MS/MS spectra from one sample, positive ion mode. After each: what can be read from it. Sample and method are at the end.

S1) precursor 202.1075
{"peak_list": {"57.070": [4, "C4H9+"],"69.070": [6, "C5H9+"],"70.029": [7, "C3H4NO+"],"70.065": [5, "C4H8N+"],"72.045": [12, "C3H6NO+"],"72.081": [5, "C4H10N+"],"73.029": [10, "C3H5O2+"],"85.065": [4, "C5H9O+"],"86.096": [20, "C5H12N+"],"87.080": [4, "C5H11O+"],"90.055": 2,"95.049": [9, "C6H7O+"],"96.081": 2,"98.024": [17, "C4H4NO2+"],"100.039": [10, "C4H6NO2+"],"100.076": [4, "C5H10NO+"],"103.075": 2,"113.060": [5, "C6H9O2+ (C3H7NO2 lost)"],"114.091": [3, "C6H12NO+ (C3H4O3 lost)"],"116.034": [27, "C4H6NO3+ (C5H10O lost)"],"124.076": [27, "C7H10NO+ (C2H6O3 lost)"],"132.102": 2,"138.127": 2,"142.086": [32, "C7H12NO2+ (C2H4O2 lost)"],"142.123": 4,"146.081": [9, "C6H12NO3+ (C3H4O lost)"],"156.102": 2,"156.138": 61,"160.097": [9, "C7H14NO3+ (C2H2O lost)"],"166.086": [5, "C9H12NO2+ (2 H2O lost)"],"173.129": 2,"174.113": 2,"184.097": [31, "C9H14NO3+ (H2O lost)"],"185.100": 2,"185.165": 2,"202.107": [100, "C9H16NO4+ (precursor)"]}}
ID: [M+H-H2O]+ of C9H17NO5, probably pantothenic acid, CC(C)(CO)C(O)C(=O)NCCC(=O)O. Confidence 0.84. RT = 0.5 min.
Chance of each structure for C9H17NO5 [M+H-H2O]+: pantothenic acid, CC(C)(CO)C(O)C(=O)NCCC(=O)O, p=0.84; none of these, p=0.16

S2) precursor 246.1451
{"peak_list": {"66.029": 6,"69.070": [11, "C5H9+"],"70.065": [25, "C4H8N+"],"72.081": [40, "C4H10N+"],"84.045": [7, "C4H6NO+"],"86.097": [51, "C5H12N+"],"87.056": [11, "C3H7N2O+"],"101.060": [8, "C5H9O2+"],"102.037": 8,"102.134": 6,"129.103": [13, "C6H13N2O+"],"129.139": [7, "C7H17N2+"],"130.087": 6,"131.058": 11,"132.102": [11, "C6H14NO2+"],"141.102": [15, "C7H13N2O+"],"154.050": [7, "C7H8NO3+ (C3H12N2O lost)"],"157.142": 10,"166.087": [30, "C9H12NO2+ (CH8N2O2 lost)"],"182.117": 16,"187.107": [15, "C8H15N2O3+ (C2H5NO lost)"],"200.127": 100,"212.091": 23,"218.139": 11,"228.124": 43,"228.219": 8}}
ID: Likely formula C10H19N3O4 ([M+H]+, ion C10H20N3O4+). Likely class: Carboxylic acids and derivatives. Confidence 0.97. RT = 0.6 min

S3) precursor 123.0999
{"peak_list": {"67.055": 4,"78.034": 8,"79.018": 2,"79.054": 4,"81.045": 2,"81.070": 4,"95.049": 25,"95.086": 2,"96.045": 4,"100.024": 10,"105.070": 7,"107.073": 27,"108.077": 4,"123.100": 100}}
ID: Tentative composition C8H12N+. The selected precursor is its M+1 isotope peak. Confidence 0.64. RT = 0.6 min

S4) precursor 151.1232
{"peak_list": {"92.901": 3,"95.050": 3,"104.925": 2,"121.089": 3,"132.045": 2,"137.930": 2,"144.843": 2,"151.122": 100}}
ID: Tentative composition C9H15N2+. RT = 0.7 min

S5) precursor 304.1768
{"peak_list": {"69.894": 3,"98.060": [9, "C5H8NO+"],"200.108": 4,"217.133": [33, "C13H17N2O+ (C2H5N3O lost)"],"245.128": [100, "C14H17N2O2+ (CH5N3 lost)"],"246.132": 6,"287.149": 7,"304.177": [94, "C15H22N5O2+ (precursor)"]}}
ID: [M+H]+ of C15H21N5O2; probably N=C(N)NCCCC1NC(=O)C(Cc2ccccc2)NC1=O or a near isomer. Confidence 0.74. RT = 0.7 min.
Chance of each structure for C15H21N5O2 [M+H]+: N=C(N)NCCCC1NC(=O)C(Cc2ccccc2)NC1=O, p=0.74; none of these, p=0.26

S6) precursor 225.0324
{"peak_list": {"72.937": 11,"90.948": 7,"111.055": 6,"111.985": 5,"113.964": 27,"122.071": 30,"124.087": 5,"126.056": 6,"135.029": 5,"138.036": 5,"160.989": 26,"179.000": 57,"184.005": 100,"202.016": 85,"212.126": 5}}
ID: Likely iron adduct ion: FeC8H13N2O2+. Confidence 0.86. RT = 1.1 min

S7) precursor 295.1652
{"peak_list": {"74.941": 2,"101.060": [6, "C5H9O2+"],"116.070": [3, "C5H10NO2+"],"134.081": [7, "C5H12NO3+"],"136.062": 31,"136.076": [19, "C8H10NO+"],"144.184": 3,"162.041": 15,"195.113": [25, "C10H15N2O2+"],"295.165": [100, "C15H23N2O4+ (precursor)"]}}
ID: Composition C15H23N2O4+; not identified further. A better scan would help confirm this. Confidence 0.97. RT = 2.0 min

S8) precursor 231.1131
{"peak_list": {"72.081": [10, "C4H10N+"],"84.960": 7,"102.984": 5,"149.884": 7,"150.007": 6,"214.087": [100, "C13H12NO2+ (NH3 lost)"],"231.113": [99, "C13H15N2O2+ (precursor)"]}}
ID: Composition C13H15N2O2+; not identified further. A better scan would help confirm this. Confidence 0.90. RT = 2.1 min

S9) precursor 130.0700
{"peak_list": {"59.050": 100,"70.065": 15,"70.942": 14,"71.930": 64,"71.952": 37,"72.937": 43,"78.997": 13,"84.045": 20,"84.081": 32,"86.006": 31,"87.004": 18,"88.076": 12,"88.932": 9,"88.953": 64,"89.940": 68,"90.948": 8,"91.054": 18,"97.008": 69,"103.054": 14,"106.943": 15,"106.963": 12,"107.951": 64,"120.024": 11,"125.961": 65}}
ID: Small ions: 84.081 C5H10N+, 70.065 C4H8N+. Often a marker: 84.081 (lysine or pipecolate immonium); isomers are possible. RT = 3.0 min

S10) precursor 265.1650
{"peak_list": {"55.055": [45, "C4H7+"],"59.050": [54, "C3H7O+"],"101.060": [60, "C5H9O2+"],"131.070": [100, "C6H11O3+"],"165.138": 62,"182.049": 93,"202.846": 47}}
ID: Tentative composition C12H25O6+. Another ion of the same compound would help confirm this. Confidence 0.73. RT = 3.0 min

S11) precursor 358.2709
{"peak_list": {"51.939": 5,"56.975": 5,"72.081": [34, "C4H10N+"],"86.097": [100, "C5H12N+"],"144.860": 7,"199.181": [41, "C11H23N2O+"],"227.175": [13, "C12H23N2O2+"],"270.206": [49, "C15H28NO3+ (C3H8N2O lost)"],"341.281": 14}}
ID: Likely formula C18H35N3O4 ([M+H]+, ion C18H36N3O4+). Confidence 0.93. RT = 3.1 min.
Chance of each structure for C18H35N3O4 [M+H]+: Leu-leu-leu, CC(C)CC(N)C(=O)NC(CC(C)C)C(=O)NC(CC(C)C)C(=O)O, p=0.15; Ile-Ile-Ile, CCC(C)C(N)C(=O)NC(C(=O)NC(C(=O)O)C(C)CC)C(C)CC, p=0.04; none of these, p=0.81

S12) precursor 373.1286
{"peak_list": {"54.007": 6,"137.060": [100, "C8H9O2+"],"191.070": [12, "C11H11O3+"],"219.066": [42, "C12H11O4+"],"309.115": 8,"327.123": [67, "C19H19O5+ (CH2O2 lost)"],"328.125": 8,"337.106": 12,"355.119": [51, "C20H19O6+ (H2O lost)"]}}
ID: Likely formula C20H20O7 ([M+H]+, ion C20H21O7+). Confidence 0.86. RT = 3.5 min

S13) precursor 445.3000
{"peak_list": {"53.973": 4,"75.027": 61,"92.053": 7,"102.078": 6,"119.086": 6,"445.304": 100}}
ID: Candidate ion formulas, none certain: C25H41N4OS+ (score 0.13, explains 74%). Small ions: 119.086 C9H11+. RT = 4.8 min

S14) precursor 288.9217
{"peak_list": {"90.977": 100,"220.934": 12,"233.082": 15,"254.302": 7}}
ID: Reads as inorganic or metal-containing ion. Confidence 0.65. RT = 6.2 min

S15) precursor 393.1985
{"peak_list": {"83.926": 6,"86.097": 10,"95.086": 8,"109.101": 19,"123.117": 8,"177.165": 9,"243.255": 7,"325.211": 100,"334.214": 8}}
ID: Small ions: 123.117 C9H15+, 109.101 C8H13+, 95.086 C7H11+, 86.097 C5H12N+. RT = 7.9 min

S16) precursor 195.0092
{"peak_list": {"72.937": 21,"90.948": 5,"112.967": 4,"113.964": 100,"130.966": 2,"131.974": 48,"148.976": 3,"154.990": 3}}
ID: Reads as inorganic or metal-containing ion. Confidence 0.80. RT = 8.1 min

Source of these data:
Organism: Rattus norvegicus
MS platform: Q Exactive
Study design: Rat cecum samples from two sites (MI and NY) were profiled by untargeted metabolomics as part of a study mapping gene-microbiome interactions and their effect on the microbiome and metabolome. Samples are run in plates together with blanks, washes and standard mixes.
Setting: site NY
Method: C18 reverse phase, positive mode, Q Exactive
Extract: 50% MeOH
Material: cecum
Title: CMI - SEED - Cecum Metabolomics
